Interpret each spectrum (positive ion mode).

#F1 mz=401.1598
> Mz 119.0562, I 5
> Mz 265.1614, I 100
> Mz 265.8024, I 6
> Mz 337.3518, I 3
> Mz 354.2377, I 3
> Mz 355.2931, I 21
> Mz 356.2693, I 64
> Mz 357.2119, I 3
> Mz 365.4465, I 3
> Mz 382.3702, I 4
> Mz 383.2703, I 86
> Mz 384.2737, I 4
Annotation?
Ion formula probably C22H25O7+. This scan alone may not settle the call. Some main peaks are unassigned, so the spectrum may be mixed. Retention 6.6 min.

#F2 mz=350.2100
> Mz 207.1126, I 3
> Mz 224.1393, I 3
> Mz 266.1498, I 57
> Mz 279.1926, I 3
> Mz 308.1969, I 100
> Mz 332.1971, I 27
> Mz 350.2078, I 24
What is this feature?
Likely formula C18H27N3O4 ([M+H]+, ion C18H28N3O4+). (p = 0.74). Retention 6.6 min.
Annotated peaks: 266.1498 = C13H20N3O3+ (C5H8O lost); 308.1969 = C16H26N3O3+ (C2H2O lost); 332.1971 = C18H26N3O3+ (H2O lost); 350.2078 = C18H28N3O4+ (precursor)

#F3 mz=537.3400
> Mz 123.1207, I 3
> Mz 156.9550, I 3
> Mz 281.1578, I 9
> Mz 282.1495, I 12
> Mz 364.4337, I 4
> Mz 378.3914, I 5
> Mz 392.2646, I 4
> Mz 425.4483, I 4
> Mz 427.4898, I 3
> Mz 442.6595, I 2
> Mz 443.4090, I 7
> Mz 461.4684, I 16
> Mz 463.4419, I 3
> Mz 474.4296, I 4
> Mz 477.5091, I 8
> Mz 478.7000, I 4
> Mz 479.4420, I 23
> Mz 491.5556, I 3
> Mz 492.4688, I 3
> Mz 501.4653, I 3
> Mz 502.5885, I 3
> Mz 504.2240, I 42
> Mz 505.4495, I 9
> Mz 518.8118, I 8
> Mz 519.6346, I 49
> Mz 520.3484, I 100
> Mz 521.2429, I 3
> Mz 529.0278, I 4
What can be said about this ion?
Likely siloxane background ion. This scan alone may not settle the call. (p = 0.93). Retention 6.6 min.

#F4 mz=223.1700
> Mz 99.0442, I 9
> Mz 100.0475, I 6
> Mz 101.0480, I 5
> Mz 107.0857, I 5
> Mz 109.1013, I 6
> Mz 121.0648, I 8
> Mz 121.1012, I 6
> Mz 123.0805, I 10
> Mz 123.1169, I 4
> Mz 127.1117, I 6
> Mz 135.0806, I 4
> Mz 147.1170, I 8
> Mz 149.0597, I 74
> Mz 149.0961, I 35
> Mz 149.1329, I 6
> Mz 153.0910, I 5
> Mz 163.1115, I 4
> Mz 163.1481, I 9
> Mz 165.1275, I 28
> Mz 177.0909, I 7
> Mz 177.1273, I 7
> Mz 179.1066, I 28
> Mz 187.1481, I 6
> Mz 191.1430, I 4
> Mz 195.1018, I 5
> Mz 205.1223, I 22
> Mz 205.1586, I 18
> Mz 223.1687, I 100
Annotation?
Likely formula C14H22O2 ([M+H]+, ion C14H23O2+). (p = 0.94). Retention 6.7 min.
Annotated peaks: 99.0442 = C5H7O2+; 107.0857 = C8H11+; 109.1013 = C8H13+; 121.0648 = C8H9O+; 121.1012 = C9H13+; 123.0805 = C8H11O+; 123.1169 = C9H15+; 127.1117 = C8H15O+ (C6H8O lost); 135.0806 = C9H11O+ (C5H12O lost); 147.1170 = C11H15+ (C3H8O2 lost); 149.0961 = C10H13O+ (C4H10O lost); 149.1329 = C11H17+ (C3H6O2 lost); 153.0910 = C9H13O2+ (C5H10 lost); 163.1115 = C11H15O+ (C3H8O lost); 163.1481 = C12H19+ (C2H4O2 lost); 165.1275 = C11H17O+ (C3H6O lost); 177.1273 = C12H17O+ (C2H6O lost); 179.1066 = C11H15O2+ (C3H8 lost); 187.1481 = C14H19+ (2 H2O lost); 191.1430 = C13H19O+ (CH4O lost); 205.1586 = C14H21O+ (H2O lost); 223.1687 = C14H23O2+ (precursor)

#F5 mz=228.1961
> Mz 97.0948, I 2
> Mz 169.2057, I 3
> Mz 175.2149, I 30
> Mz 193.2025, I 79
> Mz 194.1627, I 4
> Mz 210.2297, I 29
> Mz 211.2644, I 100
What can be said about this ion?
Ion formula probably C13H26NO2+. Some main peaks are unassigned, so the spectrum may be mixed. Retention 6.7 min.

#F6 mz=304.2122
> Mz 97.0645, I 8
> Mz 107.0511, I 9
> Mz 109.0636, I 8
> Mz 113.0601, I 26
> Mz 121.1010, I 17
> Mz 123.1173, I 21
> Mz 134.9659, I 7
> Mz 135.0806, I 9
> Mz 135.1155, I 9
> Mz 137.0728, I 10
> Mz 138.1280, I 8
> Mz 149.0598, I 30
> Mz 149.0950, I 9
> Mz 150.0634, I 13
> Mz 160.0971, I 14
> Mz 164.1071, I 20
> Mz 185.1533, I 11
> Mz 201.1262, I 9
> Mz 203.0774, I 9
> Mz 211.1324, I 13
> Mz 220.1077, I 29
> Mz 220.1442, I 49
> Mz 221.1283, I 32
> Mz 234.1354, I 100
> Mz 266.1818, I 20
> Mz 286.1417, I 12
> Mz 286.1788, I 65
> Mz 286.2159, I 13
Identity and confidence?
Fragments with one fitting formula: 138.1280 C9H16N+, 123.1173 C9H15+, 113.0601 C6H9O2+. Retention 6.8 min.

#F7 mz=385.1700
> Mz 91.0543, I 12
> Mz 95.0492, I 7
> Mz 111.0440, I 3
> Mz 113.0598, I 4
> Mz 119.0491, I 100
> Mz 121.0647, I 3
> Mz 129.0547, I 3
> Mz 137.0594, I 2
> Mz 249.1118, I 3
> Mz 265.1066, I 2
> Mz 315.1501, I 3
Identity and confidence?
Formula candidates: C15H29O11+ (score 0.66, explains 89%). The first would be C15H28O11 as [M+H]+. If C15H29O11+: main product ions: 119.0491 C8H7O+, 113.0598 C6H9O2+, 95.0492 C6H7O+, 91.0543 C7H7+. Retention 6.9 min.

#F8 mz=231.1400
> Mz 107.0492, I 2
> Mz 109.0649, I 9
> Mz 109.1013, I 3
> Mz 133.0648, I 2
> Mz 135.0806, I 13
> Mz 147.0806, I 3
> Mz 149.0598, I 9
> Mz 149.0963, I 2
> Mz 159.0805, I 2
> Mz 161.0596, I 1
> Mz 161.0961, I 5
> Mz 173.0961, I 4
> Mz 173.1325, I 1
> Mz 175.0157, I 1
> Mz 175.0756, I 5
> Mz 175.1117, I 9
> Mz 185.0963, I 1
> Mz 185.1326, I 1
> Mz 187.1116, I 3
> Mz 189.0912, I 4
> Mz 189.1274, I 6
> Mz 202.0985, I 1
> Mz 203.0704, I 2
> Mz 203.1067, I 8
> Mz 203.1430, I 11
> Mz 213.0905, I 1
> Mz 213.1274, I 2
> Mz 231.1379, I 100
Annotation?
Likely formula C15H18O2 ([M+H]+, ion C15H19O2+). (p = 0.74). Retention 7.0 min.
Annotated peaks: 107.0492 = C7H7O+; 109.0649 = C7H9O+; 109.1013 = C8H13+; 133.0648 = C9H9O+ (C6H10O lost); 135.0806 = C9H11O+ (C6H8O lost); 147.0806 = C10H11O+ (C5H8O lost); 149.0598 = C9H9O2+ (C6H10 lost); 149.0963 = C10H13O+ (C5H6O lost); 159.0805 = C11H11O+ (C4H8O lost); 161.0596 = C10H9O2+ (C5H10 lost); 161.0961 = C11H13O+ (C4H6O lost); 173.0961 = C12H13O+ (C3H6O lost); 173.1325 = C13H17+ (C2H2O2 lost); 175.0756 = C11H11O2+ (C4H8 lost); 175.1117 = C12H15O+ (C3H4O lost); 185.0963 = C13H13O+ (C2H6O lost); 185.1326 = C14H17+ (CH2O2 lost); 187.1116 = C13H15O+ (C2H4O lost); 189.0912 = C12H13O2+ (C3H6 lost); 189.1274 = C13H17O+ (C2H2O lost); 203.1067 = C13H15O2+ (C2H4 lost); 203.1430 = C14H19O+ (CO lost); 213.1274 = C15H17O+ (H2O lost); 231.1379 = C15H19O2+ (precursor)

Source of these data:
Source: Homo sapiens
Instrument: LTQ Orbitrap Velos
Preparation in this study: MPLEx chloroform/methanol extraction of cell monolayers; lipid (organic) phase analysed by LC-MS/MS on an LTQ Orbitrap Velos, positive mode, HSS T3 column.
Sample: time: 24 h; method: lipidomics LC-MS/MS positive mode, HSS T3 column, LTQ Orbitrap Velos; treatment: mock infection; material: primary human airway epithelial cells
Project: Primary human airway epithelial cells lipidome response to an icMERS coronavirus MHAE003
